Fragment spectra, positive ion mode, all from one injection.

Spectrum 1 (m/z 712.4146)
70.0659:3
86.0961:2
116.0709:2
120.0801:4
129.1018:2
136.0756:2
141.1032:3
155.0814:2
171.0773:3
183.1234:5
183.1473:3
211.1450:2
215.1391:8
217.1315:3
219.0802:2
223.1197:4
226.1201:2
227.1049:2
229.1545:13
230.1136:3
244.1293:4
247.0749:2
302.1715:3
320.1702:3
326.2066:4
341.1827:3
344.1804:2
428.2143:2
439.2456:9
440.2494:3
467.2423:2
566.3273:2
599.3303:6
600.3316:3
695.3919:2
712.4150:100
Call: Ion formula probably C33H56N7O10+. What was isolated is the M+2 isotope of that ion. (p = 0.65). Elutes at 3.1 min.

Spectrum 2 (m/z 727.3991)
70.0656:5 "C4H8N+"
86.0967:4 "C5H12N+"
155.0816:13 "C7H11N2O2+"
171.0766:5 "C7H11N2O3+"
183.1487:5 "C10H19N2O+"
186.1239:14 "C8H16N3O2+"
203.1030:4
211.1445:5 "C11H19N2O2+"
212.1028:7 "C9H14N3O3+"
214.1194:7
229.1552:14 "C11H21N2O3+"
230.1138:4
231.1702:4 "C11H23N2O3+"
243.1336:5
244.1297:15
245.1265:4
256.1299:8
284.1244:74
285.1266:10
286.1764:11
300.1556:5
302.1696:5 "C13H24N3O5+"
315.1670:6
316.1683:5 "C22H22NO+"
369.2134:18
370.2175:4
397.2085:39
398.2133:9
415.2192:4
496.2769:5
497.2712:12
514.2875:100
515.2900:28
516.2940:6
610.3193:4
727.4003:7 "C32H55N8O11+ (precursor)"
Call: Ion formula probably C32H55N8O11+. (p = 0.88). Elutes at 2.8 min.

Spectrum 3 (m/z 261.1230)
70.0654:7 "C4H8N+"
86.0606:6 "C4H8NO+"
103.0544:10 "C8H7+"
114.0547:4 "C5H8NO2+"
116.0709:15 "C5H10NO2+"
120.0805:100 "C8H10N+"
121.0831:6
129.1019:2
169.0598:2
170.0686:14 "C7H10N2O3+•"
170.0959:3
Call: Tentatively cyclo(Phe-4-Hyp), O=C1C(Cc2ccccc2)N=C(O)C2CC(O)CN12 (C14H16N2O3, [M+H]+). Class: Carboxylic acids and derivatives. (p = 0.69). Elutes at 2.5 min.
Candidates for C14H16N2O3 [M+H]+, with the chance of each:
  cyclo(Phe-4-Hyp), O=C1C(Cc2ccccc2)N=C(O)C2CC(O)CN12: 0.69
  cyclo(-L-Phe-D-6-Hyp), O=C1C(Cc2ccccc2)N=C(O)C2(O)CCCN12: 0.10
  not listed: 0.21

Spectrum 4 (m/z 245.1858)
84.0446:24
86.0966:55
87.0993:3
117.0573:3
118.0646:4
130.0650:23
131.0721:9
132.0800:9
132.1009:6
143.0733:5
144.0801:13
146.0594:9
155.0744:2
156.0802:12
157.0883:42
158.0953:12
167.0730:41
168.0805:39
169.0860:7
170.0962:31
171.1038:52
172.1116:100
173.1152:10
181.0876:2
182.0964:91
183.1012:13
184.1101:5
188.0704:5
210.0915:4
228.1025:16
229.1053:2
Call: Likely formula C12H24N2O3 ([M+H]+, ion C12H25N2O3+). Much of the strong signal is not assigned to this ion. Elutes at 2.5 min.

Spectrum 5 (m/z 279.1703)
70.0663:3
84.0804:5 "C5H10N+"
86.0965:11 "C5H12N+"
103.0541:10 "C8H7+"
120.0806:100 "C8H10N+"
121.0838:8
129.1018:16 "C6H13N2O+"
136.0752:3
229.1549:3
Call: [M+H]+ of C15H22N2O3; a weak lead is 2-[[(2S)-2-amino-3-phenylpropanoyl]amino]hexanoic acid, CCCCC(NC(=O)C(N)Cc1ccccc1)C(=O)O or something close to it. Class: Carboxylic acids and derivatives. (p = 0.52). Elutes at 2.7 min.

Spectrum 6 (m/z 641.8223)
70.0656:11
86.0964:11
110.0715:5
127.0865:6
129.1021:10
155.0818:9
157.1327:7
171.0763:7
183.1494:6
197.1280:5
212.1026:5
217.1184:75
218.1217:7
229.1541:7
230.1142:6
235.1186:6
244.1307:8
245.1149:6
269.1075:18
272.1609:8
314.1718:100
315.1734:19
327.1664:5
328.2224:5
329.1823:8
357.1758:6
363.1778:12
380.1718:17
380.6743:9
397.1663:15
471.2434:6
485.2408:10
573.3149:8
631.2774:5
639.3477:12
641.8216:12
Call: By mass alone: 129.1021 C6H13N2O+, 127.0865 C6H11N2O+, 86.0964 C5H12N+, 70.0656 C4H8N+. Elutes at 2.5 min.

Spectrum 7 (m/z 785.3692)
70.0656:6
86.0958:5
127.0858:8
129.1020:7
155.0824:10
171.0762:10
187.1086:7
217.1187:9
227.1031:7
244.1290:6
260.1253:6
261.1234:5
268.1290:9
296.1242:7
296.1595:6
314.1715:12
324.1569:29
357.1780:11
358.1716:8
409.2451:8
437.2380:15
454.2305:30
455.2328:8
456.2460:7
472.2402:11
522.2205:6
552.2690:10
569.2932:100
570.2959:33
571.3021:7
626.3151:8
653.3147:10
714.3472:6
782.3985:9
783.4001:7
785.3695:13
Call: By mass alone: 171.0762 C7H11N2O3+, 86.0958 C5H12N+, 70.0656 C4H8N+. Elutes at 2.4 min.

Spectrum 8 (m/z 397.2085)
70.0655:83 "C4H8N+"
72.0812:12 "C4H10N+"
84.0449:12 "C4H6NO+"
84.0811:24 "C5H10N+"
86.0967:75 "C5H12N+"
110.0707:64 "C5H8N3+"
115.0862:11 "C5H11N2O+"
116.0699:21 "C5H10NO2+"
120.0805:40 "C8H10N+"
127.0864:9 "C6H11N2O+"
129.1021:46 "C6H13N2O+"
136.0751:64 "C8H10NO+"
137.0770:14
141.0655:12 "C6H9N2O2+"
141.1024:10 "C7H13N2O+"
143.1182:39 "C7H15N2O+"
147.1120:9 "C6H15N2O2+"
155.0821:14 "C7H11N2O2+"
164.1188:14 "C9H14N3+"
169.0627:10
169.0964:10 "C8H13N2O2+"
169.1335:14 "C9H17N2O+"
171.0759:13 "C7H11N2O3+"
171.1133:18 "C8H15N2O2+"
183.1490:55 "C10H19N2O+"
192.1057:10
209.1404:25
211.1443:20 "C11H19N2O2+"
229.1548:100 "C11H21N2O3+"
237.1342:19 "C11H17N4O2+"
244.1304:12
244.1640:12 "C11H22N3O3+"
245.1120:10 "C10H17N2O5+"
266.1169:15 "C17H16NO2+"
286.1777:16
332.2097:13
Call: Likely formula C18H28N4O6 ([M+H]+, ion C18H29N4O6+). Class: Polypeptides. (p = 0.89). Elutes at 2.7 min.
Candidates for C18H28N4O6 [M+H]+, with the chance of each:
  CCC(C)C(NC(=O)C1CCCN1C(=O)CNC(=O)C1CCC(=O)N1)C(=O)O (in silico): 0.11
  CC(C)CC(NC(=O)C1CCCN1C(=O)CNC(=O)C1CCC(=O)N1)C(=O)O (in silico): 0.04
  not listed: 0.85

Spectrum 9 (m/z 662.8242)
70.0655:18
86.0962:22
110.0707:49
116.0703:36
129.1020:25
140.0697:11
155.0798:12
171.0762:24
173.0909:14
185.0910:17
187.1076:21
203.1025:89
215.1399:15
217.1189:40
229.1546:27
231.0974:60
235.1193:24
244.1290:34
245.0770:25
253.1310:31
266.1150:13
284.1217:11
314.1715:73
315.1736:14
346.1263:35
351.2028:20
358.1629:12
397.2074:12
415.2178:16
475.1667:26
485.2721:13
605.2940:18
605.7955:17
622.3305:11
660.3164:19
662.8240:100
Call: By mass alone: 173.0909 C7H13N2O3+, 171.0762 C7H11N2O3+, 116.0703 C5H10NO2+, 110.0707 C5H8N3+, 86.0962 C5H12N+, 70.0655 C4H8N+. Commonly read as 110.0707 (histidine immonium), 86.0962 (leucine or isoleucine immonium), 70.0655 (proline immonium), though other structures fit. Elutes at 2.6 min.

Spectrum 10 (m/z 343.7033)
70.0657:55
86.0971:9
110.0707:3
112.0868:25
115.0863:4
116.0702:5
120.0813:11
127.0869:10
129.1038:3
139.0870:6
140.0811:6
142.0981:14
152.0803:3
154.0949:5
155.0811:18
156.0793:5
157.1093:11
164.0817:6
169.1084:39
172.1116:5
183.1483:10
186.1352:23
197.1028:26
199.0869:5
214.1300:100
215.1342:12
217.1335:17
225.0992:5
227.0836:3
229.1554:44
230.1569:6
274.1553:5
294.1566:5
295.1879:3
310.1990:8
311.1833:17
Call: By mass alone: 140.0811 C6H10N3O+, 139.0870 C7H11N2O+, 127.0869 C6H11N2O+, 120.0813 C8H10N+, 116.0702 C5H10NO2+, 86.0971 C5H12N+, 70.0657 C4H8N+. Commonly read as 70.0657 (proline immonium), though other structures fit. Elutes at 3.0 min.

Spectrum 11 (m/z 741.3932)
70.0651:7 "C4H8N+"
86.0967:7 "C5H12N+"
120.0806:7 "C8H10N+"
155.0815:18 "C7H11N2O2+"
171.0762:8 "C7H11N2O3+"
183.1488:14 "C10H19N2O+"
211.1447:10 "C11H19N2O2+"
213.0887:5 "C10H9N6+"
217.1336:12 "C13H17N2O+"
226.1189:6 "C10H16N3O3+"
229.1549:11 "C11H21N2O3+"
230.1141:82
231.1165:9
240.1720:5
244.1299:21
245.1286:12 "C14H17N2O2+"
252.1347:9 "C12H18N3O3+"
268.1654:6 "C13H22N3O3+"
284.1271:7 "C17H18NO3+"
302.1703:46
303.1726:7
337.2236:30 "C17H29N4O3+"
338.2261:6
365.2186:27
366.2207:6
377.1811:5
399.2030:7
415.2206:14
440.2517:11
484.2920:40
485.2957:13
497.2737:5
512.2875:46
513.2919:14
594.3238:13 "C27H44N7O8+"
741.3940:100 "C36H53N8O9+ (precursor)"
Call: [M+H]+ of C36H52N8O9; a weak lead is CCC(C)C(NC(=O)C1CCCN1C(=O)CNC(=O)C1CCCN1C(=O)C(N)Cc1ccccc1)C(=O)N1CCCC1C(=O)NC(CC(N)=O)C(=O)O or something close to it. (p = 0.52). Elutes at 2.9 min.
Candidates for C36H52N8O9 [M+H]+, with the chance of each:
  CCC(C)C(NC(=O)C1CCCN1C(=O)CNC(=O)C1CCCN1C(=O)C(N)Cc1ccccc1)C(=O)N1CCCC1C(=O)NC(CC(N)=O)C(=O)O: 0.52
  CC(C)CC(NC(=O)C1CCCN1C(=O)CNC(=O)C1CCCN1C(=O)C(N)Cc1ccccc1)C(=O)N1CCCC1C(=O)NC(CC(N)=O)C(=O)O (in silico): 0.03
  not listed: 0.45

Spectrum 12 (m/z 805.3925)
70.0661:4
120.0811:6 "C8H10N+"
195.1126:5
203.1213:6 "C9H19N2OS+"
217.0825:3
217.1317:6
226.1202:7
229.1553:9 "C11H21N2O3+"
230.1131:3
231.1158:8
234.1080:4
244.1281:5 "C10H18N3O4+"
245.1276:6
251.1210:3
279.1177:5
323.1713:10
331.1617:18
332.1665:2
336.1549:5
341.1830:4
364.1868:5
378.1858:3
404.1636:4
410.2050:3
428.2146:100
429.2177:24
430.2250:9
475.2404:3
527.2821:61
528.2867:16
529.2922:2
530.2990:6
575.2841:13
576.2873:4
803.4100:3
805.3917:12 "C37H57N8O10S+ (precursor)"
Call: Ion formula probably C37H57N8O10S+. (p = 0.56). Elutes at 3.0 min.

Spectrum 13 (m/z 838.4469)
70.0654:3
155.0816:9 "C7H11N2O2+"
183.1497:10 "C10H19N2O+"
211.1448:4
217.1333:8 "C13H17N2O+"
229.1542:7 "C11H21N2O3+"
230.1135:34
231.1161:3
240.1700:3
244.1302:3
245.1285:15 "C14H17N2O2+"
252.1349:12
337.2240:55
338.2277:11
342.1840:3
365.2194:65
366.2214:14
399.2030:7
428.2138:4
440.2519:6
462.2705:4
484.2912:3
497.2702:4
512.2866:6
577.3002:9
581.3467:9
582.3489:3
594.3251:100
595.3281:31
596.3306:8
609.3395:28
610.3438:10
741.3940:8 "C36H53N8O9+ loss of C5H7NO"
742.3950:3
821.4217:3
838.4470:80 "C41H60N9O10+ (precursor)"
Call: [M+H]+ of C41H59N9O10; a weak lead is CCC(C)C(NC(=O)C1CCCN1C(=O)CNC(=O)C1CCCN1C(=O)C(Cc1ccccc1)NC(=O)C1CCCN1)C(=O)N1CCCC1C(=O)NC(CC(N)=O)C(=O)O or something close to it. Class: Peptidomimetics. (p = 0.52). Elutes at 3.0 min.
Candidates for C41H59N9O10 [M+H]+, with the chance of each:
  CCC(C)C(NC(=O)C1CCCN1C(=O)CNC(=O)C1CCCN1C(=O)C(Cc1ccccc1)NC(=O)C1CCCN1)C(=O)N1CCCC1C(=O)NC(CC(N)=O)C(=O)O: 0.52
  CC(C)CC(NC(=O)C1CCCN1C(=O)CNC(=O)C1CCCN1C(=O)C(Cc1ccccc1)NC(=O)C1CCCN1)C(=O)N1CCCC1C(=O)NC(CC(N)=O)C(=O)O (in silico): 0.05
  not listed: 0.43

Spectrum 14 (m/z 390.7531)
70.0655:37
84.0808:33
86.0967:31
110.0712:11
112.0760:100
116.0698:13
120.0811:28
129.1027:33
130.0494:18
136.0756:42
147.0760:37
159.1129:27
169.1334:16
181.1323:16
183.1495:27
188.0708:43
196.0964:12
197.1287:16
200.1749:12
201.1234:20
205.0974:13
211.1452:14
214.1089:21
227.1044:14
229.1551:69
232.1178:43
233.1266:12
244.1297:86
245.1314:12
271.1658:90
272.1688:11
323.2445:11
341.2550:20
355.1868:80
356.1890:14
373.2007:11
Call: By mass alone: 169.1334 C9H17N2O+, 147.0760 C5H11N2O3+, 136.0756 C8H10NO+, 130.0494 C5H8NO3+, 129.1027 C6H13N2O+, 120.0811 C8H10N+, 116.0698 C5H10NO2+, 112.0760 C6H10NO+, 86.0967 C5H12N+, 84.0808 C5H10N+, 70.0655 C4H8N+. Commonly read as 136.0756 (tyrosine immonium), 120.0811 (phenylalanine immonium), 86.0967 (leucine or isoleucine immonium), though other structures fit. Elutes at 2.7 min.

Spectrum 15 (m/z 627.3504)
70.0657:9 "C4H8N+"
120.0804:4
127.0861:6 "C6H11N2O+"
155.0814:25 "C7H11N2O2+"
156.0847:2
183.1488:5 "C10H19N2O+"
211.1436:2
217.1334:24 "C13H17N2O+"
218.1366:5
229.1549:84 "C11H21N2O3+"
230.1577:11
240.1704:2
245.1287:19 "C14H17N2O2+"
246.1316:4
252.1345:5 "C12H18N3O3+"
268.1661:2
270.1454:5
286.1766:43 "C13H24N3O4+"
287.1516:3
287.1797:8
302.1511:3
337.2245:7
360.1919:3
365.2198:5
383.2296:100
384.2325:24
385.2347:3
399.2042:5
530.2983:11 "C27H40N5O6+ loss of C5H7NO"
531.3000:4
627.3509:17 "C32H47N6O7+ (precursor)"
Call: [M+H]+ of C32H46N6O7; probably Isoleucine, L-prolyl-phenylalanyl-prolylglycyl-prolyl-, CCC(C)C(NC(=O)C1CCCN1C(=O)CNC(=O)C1CCCN1C(=O)C(Cc1ccccc1)NC(=O)C1CCCN1)C(=O)O or a near isomer. Class: Polypeptides. (p = 0.71). Elutes at 3.1 min.
Candidates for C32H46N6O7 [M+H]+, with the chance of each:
  Isoleucine, L-prolyl-phenylalanyl-prolylglycyl-prolyl-, CCC(C)C(NC(=O)C1CCCN1C(=O)CNC(=O)C1CCCN1C(=O)C(Cc1ccccc1)NC(=O)C1CCCN1)C(=O)O: 0.71
  CC(C)CC(NC(=O)C1CCCN1C(=O)CNC(=O)C1CCCN1C(=O)C(Cc1ccccc1)NC(=O)C1CCCN1)C(=O)O (in silico): 0.03
  not listed: 0.26

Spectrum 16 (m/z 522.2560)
70.0659:33 "C4H8N+"
84.0812:8 "C5H10N+"
86.0600:26 "C4H8NO+"
86.0963:22 "C5H12N+"
110.0709:11 "C5H8N3+"
116.0706:16 "C5H10NO2+"
120.0800:44 "C8H10N+"
127.0864:8 "C6H11N2O+"
129.1021:27 "C6H13N2O+"
132.1026:8 "C6H14NO2+"
136.0751:41 "C8H10NO+"
143.0810:29 "C6H11N2O2+"
143.1175:16 "C7H15N2O+"
155.0822:15 "C7H11N2O2+"
171.0768:48 "C7H11N2O3+"
171.1127:11 "C8H15N2O2+"
183.1492:9 "C10H19N2O+"
189.1231:18 "C8H17N2O3+"
193.0965:26 "C10H13N2O2+"
201.1229:11 "C9H17N2O3+"
203.1022:29 "C8H15N2O4+"
213.1233:26 "C10H17N2O3+"
215.1389:10 "C10H19N2O3+"
226.1537:9 "C11H20N3O2+"
229.1156:9
229.1551:9 "C11H21N2O3+"
230.1389:14
244.1311:11
244.1658:25 "C11H22N3O3+"
264.1219:11 "C14H18NO4+"
281.1484:12 "C14H21N2O4+"
302.1713:100 "C13H24N3O5+"
303.1732:17
341.2195:12
343.1648:14 "C19H23N2O4+"
438.2083:9
Call: Likely formula C24H35N5O8 ([M+H]+, ion C24H36N5O8+). A better scan would help confirm this. (p = 0.89). Elutes at 2.7 min.

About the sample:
Sample origin: Bacteroides thetaiotaomicron
Acquired on: impact HD
Preparation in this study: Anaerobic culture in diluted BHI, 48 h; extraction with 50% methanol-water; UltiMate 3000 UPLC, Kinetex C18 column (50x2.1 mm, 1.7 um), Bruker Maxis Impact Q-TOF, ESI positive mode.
Strain: VPI-5482
Time: 48 h
Medium: diluted BHI
Setting: anaerobic
Material: bacterial culture
Treatment: no compound mix (control)
Extract: methanol-water (1:1)
Title: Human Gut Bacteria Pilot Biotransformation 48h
